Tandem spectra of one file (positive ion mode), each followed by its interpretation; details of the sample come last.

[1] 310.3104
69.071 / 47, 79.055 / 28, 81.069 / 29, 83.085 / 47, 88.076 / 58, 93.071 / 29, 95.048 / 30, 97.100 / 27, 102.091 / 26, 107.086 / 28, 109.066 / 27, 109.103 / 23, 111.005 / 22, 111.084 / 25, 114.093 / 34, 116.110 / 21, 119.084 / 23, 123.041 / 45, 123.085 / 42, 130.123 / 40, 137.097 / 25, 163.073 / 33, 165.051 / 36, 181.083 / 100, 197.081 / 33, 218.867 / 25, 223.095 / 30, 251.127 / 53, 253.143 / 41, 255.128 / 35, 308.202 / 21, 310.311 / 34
Best ion formula, uncertain: C20H40NO+. Some main peaks are unassigned, so the spectrum may be mixed. Retention time: 543 s.

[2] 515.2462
121.063 / 11, 123.042 / 100, 123.083 / 10, 137.058 / 36, 138.063 / 13, 139.072 / 12 (C6H12NaO2+), 163.073 / 13, 165.052 / 13, 165.086 / 13, 177.087 / 14, 179.068 / 28, 181.085 / 43, 183.063 / 23, 193.085 / 25, 195.100 / 33, 197.080 / 47, 209.080 / 19, 211.097 / 11, 223.096 / 31, 237.109 / 38, 239.088 / 12, 251.083 / 18, 253.102 / 14 (C20H13+), 255.119 / 50, 267.120 / 33, 269.134 / 17, 283.120 / 12, 293.138 / 10 (C14H22NaO5+), 295.148 / 21, 309.172 / 11 (C17H25O5+), 311.147 / 13, 325.161 / 11, 327.176 / 14 (C15H28NaO6+), 387.198 / 10 (C17H32NaO8+), 513.267 / 12, 513.421 / 19
Best ion formula, uncertain: C23H40NaO11+. This scan alone may not settle the call. Retention time: 563 s.

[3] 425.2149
121.062 / 36, 123.042 / 100, 123.079 / 16 (C6H12NaO+), 137.058 / 31, 163.073 / 27, 165.052 / 15, 165.089 / 18 (C8H14NaO2+), 177.089 / 20, 179.067 / 36, 179.104 / 28, 181.083 / 34, 183.062 / 32, 193.083 / 31, 195.099 / 32, 197.078 / 19, 209.082 / 23, 221.112 / 23, 223.093 / 43, 235.092 / 15, 235.131 / 31, 237.110 / 89, 239.090 / 16, 251.087 / 15 (C11H16NaO5+), 251.122 / 18, 253.102 / 14, 253.142 / 23, 255.118 / 35, 279.158 / 18 (C14H24NaO4+), 293.134 / 23 (C14H22NaO5+), 295.151 / 37, 349.163 / 13, 351.180 / 15, 365.190 / 14, 423.204 / 18, 423.237 / 16, 425.215 / 27 (precursor)
C20H34NaO8+; most likely C20H34O8 as [M+Na]+. No structure assigned. Retention time: 598 s.

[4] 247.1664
83.059 / 7, 107.061 / 7 (C6H7N2+), 124.087 / 100 (C6H10N3+), 125.090 / 7, 145.101 / 4, 148.085 / 17, 165.115 / 12 (C8H13N4+)
Best ion formula, uncertain: C12H19N6+. Retention time: 539 s.

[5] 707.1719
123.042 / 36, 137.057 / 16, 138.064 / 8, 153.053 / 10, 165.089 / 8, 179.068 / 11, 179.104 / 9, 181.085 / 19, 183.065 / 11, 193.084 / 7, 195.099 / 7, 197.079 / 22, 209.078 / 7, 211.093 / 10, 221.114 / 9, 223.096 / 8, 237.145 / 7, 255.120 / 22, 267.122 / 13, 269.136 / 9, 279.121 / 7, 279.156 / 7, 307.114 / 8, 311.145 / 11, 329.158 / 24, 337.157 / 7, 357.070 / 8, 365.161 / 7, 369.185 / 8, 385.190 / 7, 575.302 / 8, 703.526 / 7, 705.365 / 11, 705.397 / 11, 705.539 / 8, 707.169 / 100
Ranked ion formulas (unconfirmed): C37H32NaO13+ (score 0.09, explains 91%). Retention time: 565 s.

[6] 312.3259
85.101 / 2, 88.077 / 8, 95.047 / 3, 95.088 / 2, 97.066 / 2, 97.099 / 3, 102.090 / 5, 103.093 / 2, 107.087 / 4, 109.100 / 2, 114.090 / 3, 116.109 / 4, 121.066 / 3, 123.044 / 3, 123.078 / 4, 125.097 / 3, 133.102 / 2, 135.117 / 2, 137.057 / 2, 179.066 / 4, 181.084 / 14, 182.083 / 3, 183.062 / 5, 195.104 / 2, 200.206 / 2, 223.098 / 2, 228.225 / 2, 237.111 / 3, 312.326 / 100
Best ion formula, uncertain: C20H42NO+. Retention time: 547 s.

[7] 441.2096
111.078 / 20 (C5H12NaO+), 121.064 / 26, 121.101 / 23 (C9H13+), 123.043 / 100, 123.081 / 55 (C8H11O+), 137.056 / 65, 151.149 / 26 (C11H19+), 161.095 / 23 (C9H14NaO+), 165.056 / 19, 177.087 / 24, 179.068 / 51, 181.085 / 48, 183.062 / 22, 193.118 / 19, 195.099 / 25, 209.079 / 30, 211.129 / 20 (C10H20NaO3+), 219.101 / 29 (C13H15O3+), 223.096 / 35, 225.073 / 21 (C9H14NaO5+), 237.106 / 48, 249.074 / 20 (C11H14NaO5+), 251.125 / 29, 253.103 / 33 (C11H18NaO5+), 253.141 / 19, 291.160 / 20 (C17H23O4+), 295.150 / 22, 311.141 / 29, 423.248 / 21
C20H34NaO9+; most likely C20H34O9 as [M+Na]+. No structure assigned. This scan alone may not settle the call. Retention time: 452 s.

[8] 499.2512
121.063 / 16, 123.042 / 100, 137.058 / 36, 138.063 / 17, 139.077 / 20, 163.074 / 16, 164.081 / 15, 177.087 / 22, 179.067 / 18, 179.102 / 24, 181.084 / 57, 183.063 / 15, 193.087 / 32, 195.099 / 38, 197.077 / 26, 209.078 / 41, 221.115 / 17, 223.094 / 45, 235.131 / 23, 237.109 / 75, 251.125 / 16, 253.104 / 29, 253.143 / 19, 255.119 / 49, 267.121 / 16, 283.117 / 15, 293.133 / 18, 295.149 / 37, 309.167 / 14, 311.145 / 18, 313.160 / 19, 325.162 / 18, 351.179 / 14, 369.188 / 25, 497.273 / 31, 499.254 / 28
Fragments with one fitting formula: 139.077 C8H11O2+. Retention time: 582 s.

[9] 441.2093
109.102 / 13 (C8H13+), 121.063 / 25, 123.042 / 100, 123.080 / 13 (C8H11O+), 137.057 / 34, 139.074 / 10 (C6H12NaO2+), 165.052 / 23, 177.088 / 17, 179.068 / 26, 179.104 / 13, 181.083 / 59, 183.062 / 22, 193.083 / 30, 195.099 / 32, 197.079 / 52, 205.082 / 11, 207.099 / 12 (C10H16NaO3+), 209.077 / 50, 211.098 / 17, 221.079 / 11 (C10H14NaO4+), 221.111 / 12, 235.126 / 23, 237.110 / 72, 237.147 / 21 (C12H22NaO3+), 239.092 / 15, 249.108 / 13, 251.088 / 13 (C11H16NaO5+), 251.126 / 29, 253.101 / 12, 255.118 / 30, 267.120 / 12, 295.152 / 19, 311.144 / 32, 439.186 / 10, 439.228 / 23, 441.207 / 20 (precursor)
C20H34NaO9+; most likely C20H34O9 as [M+Na]+. No structure assigned. This scan alone may not settle the call. Retention time: 579 s.

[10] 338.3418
69.072 / 40, 71.086 / 16 (C5H11+), 79.055 / 20 (C6H7+), 81.070 / 42 (C6H9+), 83.086 / 62 (C6H11+), 85.102 / 23 (C6H13+), 86.060 / 19 (C4H8NO+), 88.077 / 21, 93.070 / 41 (C7H9+), 95.086 / 52 (C7H11+), 97.066 / 45 (C6H9O+), 97.102 / 100 (C7H13+), 100.076 / 46 (C5H10NO+), 102.091 / 23 (C5H12NO+), 107.086 / 61 (C8H11+), 109.102 / 38 (C8H13+), 111.081 / 55 (C7H11O+), 111.118 / 21 (C8H15+), 114.092 / 55 (C6H12NO+), 121.102 / 85 (C9H13+), 123.117 / 20 (C9H15+), 125.096 / 31 (C8H13O+), 128.107 / 38 (C7H14NO+), 135.117 / 80 (C10H15+), 139.111 / 40 (C9H15O+), 142.122 / 19 (C8H16NO+), 149.132 / 61 (C11H17+), 156.139 / 20 (C9H18NO+), 163.148 / 40 (C12H19+), 183.062 / 14, 184.170 / 14 (C11H22NO+), 209.077 / 17, 296.333 / 24 (C20H42N+), 303.304 / 34 (C22H39+), 321.317 / 30 (C22H41O+), 338.342 / 67 (precursor)
C22H44NO+; most likely C22H43NO as [M+H]+. No structure assigned. Class: Fatty Acyls. Retention time: 582 s.

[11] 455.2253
111.082 / 12, 121.062 / 21, 123.042 / 100, 123.081 / 13 (C8H11O+), 123.118 / 10 (C9H15+), 137.058 / 25, 163.071 / 13, 165.051 / 19, 177.089 / 11, 179.067 / 18, 179.105 / 16, 181.081 / 44, 183.061 / 18, 193.083 / 30, 193.124 / 10 (C12H17O2+), 195.100 / 15, 197.077 / 23, 207.100 / 12 (C10H16NaO3+), 209.078 / 43, 211.093 / 19, 223.092 / 15, 225.079 / 10, 237.110 / 20, 251.125 / 17, 253.104 / 12 (C11H18NaO5+), 253.142 / 11, 255.117 / 12, 265.105 / 11 (C12H18NaO5+), 265.142 / 13, 267.120 / 26, 293.142 / 12, 295.149 / 10, 307.153 / 10 (C15H24NaO5+), 325.159 / 24, 453.205 / 24, 455.225 / 20 (precursor)
C21H36NaO9+; most likely C21H36O9 as [M+Na]+. No structure assigned. This scan alone may not settle the call. Retention time: 568 s.

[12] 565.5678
123.041 / 10, 123.081 / 5 (C8H11O+), 137.058 / 5, 163.072 / 5, 179.065 / 4, 179.107 / 4, 181.083 / 5, 193.082 / 4, 197.079 / 5, 207.097 / 4, 209.079 / 6, 211.094 / 6, 233.113 / 4, 237.111 / 8, 263.124 / 3, 267.121 / 4, 269.135 / 3, 277.145 / 5, 281.296 / 12 (C18H37N2+), 282.280 / 100 (C18H36NO+), 283.116 / 4, 283.282 / 17, 293.146 / 5, 295.161 / 4, 299.304 / 23 (C18H39N2O+), 300.310 / 4, 307.154 / 4, 309.134 / 3, 309.326 / 17 (C20H41N2+), 310.311 / 91 (C20H40NO+), 311.314 / 21, 325.160 / 3, 327.337 / 17 (C20H43N2O+), 328.338 / 3, 335.146 / 3, 563.381 / 4
C36H73N2O2+; most likely C36H72N2O2 as [M+H]+. No structure assigned. Retention time: 552 s.
Possible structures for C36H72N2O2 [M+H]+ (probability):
  N-[2-(hexadecanoylamino)ethyl]octadecanamide, CCCCCCCCCCCCCCCCCC(=O)NCCNC(=O)CCCCCCCCCCCCCCC (0.22)
  N-[4-(hexadecanoylamino)butyl]hexadecanamide, CCCCCCCCCCCCCCCC(=O)NCCCCNC(=O)CCCCCCCCCCCCCCC (0.09)
  not listed (0.69)

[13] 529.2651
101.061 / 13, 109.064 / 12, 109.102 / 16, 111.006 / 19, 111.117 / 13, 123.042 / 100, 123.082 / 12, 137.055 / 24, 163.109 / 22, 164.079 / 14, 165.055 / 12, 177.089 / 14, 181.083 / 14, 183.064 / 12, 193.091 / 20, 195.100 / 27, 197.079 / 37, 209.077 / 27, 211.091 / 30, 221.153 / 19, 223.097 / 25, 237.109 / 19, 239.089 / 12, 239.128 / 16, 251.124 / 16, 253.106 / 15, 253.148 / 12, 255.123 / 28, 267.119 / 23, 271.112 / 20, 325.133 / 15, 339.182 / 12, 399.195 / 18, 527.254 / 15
Fragments with one fitting formula: 111.117 C8H15+, 109.102 C8H13+, 101.061 C5H9O2+. Retention time: 449 s.

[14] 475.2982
99.044 / 2, 123.041 / 7, 123.078 / 2, 129.070 / 3, 135.080 / 3, 137.058 / 3, 139.072 / 2, 149.094 / 3, 175.014 / 2, 179.066 / 2, 181.084 / 2, 195.102 / 3, 197.082 / 6, 209.081 / 3, 225.076 / 2, 251.047 / 100 (C12H12O4P+), 252.049 / 19, 267.121 / 2, 293.132 / 2, 307.110 / 95 (C16H20O4P+), 308.112 / 17, 363.171 / 73 (C20H28O4P+), 364.175 / 12, 365.181 / 5, 419.231 / 7, 473.225 / 2, 473.329 / 4
C28H44O4P+; most likely C28H43O4P as [M+H]+. No structure assigned. Retention time: 479 s.
Possible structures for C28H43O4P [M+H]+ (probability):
  bis(2,4-ditert-butylphenyl) hydrogen phosphate, CC(C)(C)c1ccc(OP(=O)(O)Oc2ccc(C(C)(C)C)cc2C(C)(C)C)c(C(C)(C)C)c1 (0.30)
  bis(2,6-ditert-butylphenyl) hydrogen phosphate, CC(C)(C)c1cccc(C(C)(C)C)c1OP(=O)(O)Oc1c(C(C)(C)C)cccc1C(C)(C)C (0.07)
  CC(C)(C)CC(C)(C)c1ccc(OP(=O)(O)Oc2ccc(C(C)(C)CC(C)(C)C)cc2)cc1 (0.04)
  bis(3,5-ditert-butylphenyl) hydrogen phosphate, CC(C)(C)c1cc(OP(=O)(O)Oc2cc(C(C)(C)C)cc(C(C)(C)C)c2)cc(C(C)(C)C)c1 (0.03)
  not listed (0.56)

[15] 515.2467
121.063 / 26, 123.042 / 100, 137.057 / 48, 138.066 / 20, 165.050 / 17, 177.088 / 14, 179.067 / 24, 179.104 / 11, 181.085 / 79, 183.061 / 29, 193.085 / 18, 195.097 / 44, 197.077 / 50, 209.078 / 55, 211.091 / 31, 221.115 / 22 (C11H18NaO3+), 223.095 / 27, 235.129 / 14, 237.110 / 66, 239.089 / 27, 239.123 / 13, 251.123 / 38, 253.103 / 20 (C20H13+), 253.141 / 17, 255.120 / 48, 267.122 / 21, 269.136 / 29 (C12H22NaO5+), 295.151 / 14, 309.167 / 22, 311.145 / 23 (C14H24NaO6+), 325.160 / 38, 329.158 / 12, 351.181 / 15 (C17H28NaO6+), 513.267 / 28, 513.352 / 12, 515.248 / 18 (precursor)
Best ion formula, uncertain: C23H40NaO11+. This scan alone may not settle the call. Retention time: 596 s.

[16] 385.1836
91.054 / 6 (C7H7+), 95.047 / 6 (C4H8NaO+), 97.067 / 6, 109.064 / 6, 109.099 / 7, 121.062 / 17, 123.041 / 64, 123.079 / 9 (C6H12NaO+), 124.045 / 9, 135.078 / 5 (C7H12NaO+), 137.056 / 20, 138.066 / 9, 163.074 / 12, 164.081 / 16, 165.051 / 9, 179.067 / 20, 179.102 / 13, 181.082 / 24, 183.063 / 50, 195.100 / 14, 197.077 / 19, 223.099 / 8, 225.075 / 13 (C9H14NaO5+), 237.109 / 16, 239.087 / 6, 239.123 / 5, 253.106 / 11 (C11H18NaO5+), 253.137 / 9, 255.120 / 100, 256.123 / 9, 265.107 / 5, 295.149 / 10, 383.196 / 8, 383.237 / 6, 383.269 / 5, 385.187 / 7 (precursor)
Best ion formula, uncertain: C17H30NaO8+. Retention time: 590 s.

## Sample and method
MS platform: maXis
Run details: method: C18 UHPLC, Bruker maXis QTOF, positive mode; run type: blank
Title: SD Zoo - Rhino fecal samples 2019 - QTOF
